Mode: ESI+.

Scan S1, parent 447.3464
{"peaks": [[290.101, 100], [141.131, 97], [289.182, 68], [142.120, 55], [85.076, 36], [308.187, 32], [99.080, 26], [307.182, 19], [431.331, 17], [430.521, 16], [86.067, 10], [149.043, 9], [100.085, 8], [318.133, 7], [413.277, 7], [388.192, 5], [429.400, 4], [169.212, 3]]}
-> Tentative composition C28H47O4+. This scan alone may not settle the call. Much of the strong signal is not assigned to this ion. Eluted at 1572 s.

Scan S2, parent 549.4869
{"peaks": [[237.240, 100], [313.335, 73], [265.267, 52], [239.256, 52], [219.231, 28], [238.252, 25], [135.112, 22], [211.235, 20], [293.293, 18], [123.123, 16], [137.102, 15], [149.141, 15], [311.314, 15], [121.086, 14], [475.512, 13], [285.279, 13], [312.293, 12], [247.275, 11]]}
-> Tentative composition C35H65O4+. This scan alone may not settle the call. Eluted at 1636 s.

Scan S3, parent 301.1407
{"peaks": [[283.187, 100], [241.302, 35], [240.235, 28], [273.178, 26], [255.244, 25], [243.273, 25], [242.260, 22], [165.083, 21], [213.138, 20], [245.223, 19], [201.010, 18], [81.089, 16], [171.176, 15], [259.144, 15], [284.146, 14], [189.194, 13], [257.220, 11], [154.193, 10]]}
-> Tentative composition C16H22NaO4+. This scan alone may not settle the call. Much of the strong signal is not assigned to this ion. Eluted at 1579 s.

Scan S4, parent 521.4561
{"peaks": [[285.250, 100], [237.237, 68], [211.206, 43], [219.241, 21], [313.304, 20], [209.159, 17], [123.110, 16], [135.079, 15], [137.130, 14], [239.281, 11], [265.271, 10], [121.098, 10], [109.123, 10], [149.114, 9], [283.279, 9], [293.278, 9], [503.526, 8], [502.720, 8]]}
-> Tentative composition C33H61O4+. Eluted at 1607 s.

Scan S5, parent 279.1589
{"peaks": [[149.024, 100, "C8H5O3+ loss of C8H18O"], [279.157, 12, "C16H23O4+ precursor"], [227.248, 3], [214.831, 2], [154.830, 2]]}
-> Likely formula C16H22O4 ([M+H]+, ion C16H23O4+). Class: Benzene and substituted derivatives. Eluted at 1593 s.
Possible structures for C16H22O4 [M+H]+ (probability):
- Dibutyl phthalate, CCCCOC(=O)c1ccccc1C(=O)OCCCC (0.27)
- Diisobutyl phthalate, CC(C)COC(=O)c1ccccc1C(=O)OCC(C)C (0.07)
- Octyl hydrogen phthalate, CCCCCCCCOC(=O)c1ccccc1C(=O)O (0.07)
- other (0.59)

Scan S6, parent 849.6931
{"peaks": [[595.579, 100, "C40H76NaO+"], [569.587, 64, "C37H77O3+"], [567.564, 16], [621.617, 15, "C41H81O3+"], [597.609, 13], [543.563, 11], [593.607, 8], [573.604, 8], [623.624, 8], [571.565, 6, "C36H75O4+"], [547.616, 5], [570.417, 2], [596.589, 2]]}
-> Tentative composition C53H94NaO6+. Eluted at 1618 s.

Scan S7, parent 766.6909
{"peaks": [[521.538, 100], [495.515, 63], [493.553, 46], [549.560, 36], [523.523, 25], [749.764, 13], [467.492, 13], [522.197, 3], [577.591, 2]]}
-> Tentative composition C47H92NO6+. This scan alone may not settle the call. Eluted at 1603 s.

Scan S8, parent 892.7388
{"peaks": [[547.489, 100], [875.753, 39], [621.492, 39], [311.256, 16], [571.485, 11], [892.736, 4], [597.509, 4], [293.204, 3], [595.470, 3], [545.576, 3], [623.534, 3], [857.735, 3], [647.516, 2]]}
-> Tentative composition C57H98NO6+. This scan alone may not settle the call. Eluted at 1594 s.

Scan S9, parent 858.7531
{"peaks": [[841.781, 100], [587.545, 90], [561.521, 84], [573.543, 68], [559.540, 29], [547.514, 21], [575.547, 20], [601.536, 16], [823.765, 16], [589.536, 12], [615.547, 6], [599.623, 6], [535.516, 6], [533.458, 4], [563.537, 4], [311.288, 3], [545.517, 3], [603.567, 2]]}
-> Tentative composition C54H100NO6+. This scan alone may not settle the call. Eluted at 1627 s.

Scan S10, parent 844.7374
{"peaks": [[573.550, 100, "C38H71NO2+•"], [547.531, 77], [827.808, 63], [545.605, 16], [601.607, 13], [575.552, 11], [809.806, 9], [519.512, 3], [311.360, 2], [574.350, 2], [522.535, 2]]}
-> Tentative composition C53H98NO6+. This scan alone may not settle the call. Eluted at 1607 s.

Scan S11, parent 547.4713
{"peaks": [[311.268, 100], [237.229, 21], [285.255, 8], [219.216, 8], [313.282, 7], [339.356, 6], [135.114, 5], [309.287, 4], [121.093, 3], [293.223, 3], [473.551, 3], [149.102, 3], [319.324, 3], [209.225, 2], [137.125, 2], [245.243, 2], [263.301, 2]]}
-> Ion formula C35H63O4+; adduct and structure open. This scan alone may not settle the call. Much of the strong signal is not assigned to this ion. Eluted at 1617 s.

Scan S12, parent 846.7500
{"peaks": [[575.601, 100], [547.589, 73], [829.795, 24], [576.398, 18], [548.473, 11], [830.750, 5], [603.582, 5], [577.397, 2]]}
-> Ion formula C53H100NO6+; adduct and structure open. This scan alone may not settle the call. Eluted at 1632 s.

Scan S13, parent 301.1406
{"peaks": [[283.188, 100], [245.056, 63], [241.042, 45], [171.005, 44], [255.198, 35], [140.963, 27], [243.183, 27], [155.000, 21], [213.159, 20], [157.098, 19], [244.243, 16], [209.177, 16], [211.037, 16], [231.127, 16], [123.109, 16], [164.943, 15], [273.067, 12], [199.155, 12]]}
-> Tentative composition C16H22NaO4+. Eluted at 1600 s.

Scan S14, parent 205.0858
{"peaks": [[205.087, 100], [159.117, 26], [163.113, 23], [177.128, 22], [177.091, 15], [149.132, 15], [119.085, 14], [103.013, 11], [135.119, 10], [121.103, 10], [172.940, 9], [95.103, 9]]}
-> Tentative composition C12H13O3+. This scan alone may not settle the call. Eluted at 1579 s.

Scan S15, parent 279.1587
{"peaks": [[149.024, 100, "C8H5O3+ loss of C8H18O"], [279.156, 8], [231.915, 3], [263.801, 3], [209.134, 3], [159.142, 3]]}
-> Likely formula C16H22O4 ([M+H]+, ion C16H23O4+). Class: Benzene and substituted derivatives. Eluted at 1624 s.
Possible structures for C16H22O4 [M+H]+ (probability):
- Dibutyl phthalate, CCCCOC(=O)c1ccccc1C(=O)OCCCC (0.27)
- Diisobutyl phthalate, CC(C)COC(=O)c1ccccc1C(=O)OCC(C)C (0.08)
- Octyl hydrogen phthalate, CCCCCCCCOC(=O)c1ccccc1C(=O)O (0.07)
- other (0.58)

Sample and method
Source: Homo sapiens
Mass spectrometer: LTQ Orbitrap Velos
Preparation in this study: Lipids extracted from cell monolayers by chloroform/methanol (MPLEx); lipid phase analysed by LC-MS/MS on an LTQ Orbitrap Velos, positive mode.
Run details: material: hepatocarcinoma cell line cells; method: lipidomics LC-MS/MS positive mode, LTQ Orbitrap Velos; extract: chloroform/methanol lipid phase (MPLEx); time: 8 h; treatment: Ebola virus infection
Dataset: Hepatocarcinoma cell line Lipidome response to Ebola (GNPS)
Keywords: omics, lipidomics, Ebola
MassIVE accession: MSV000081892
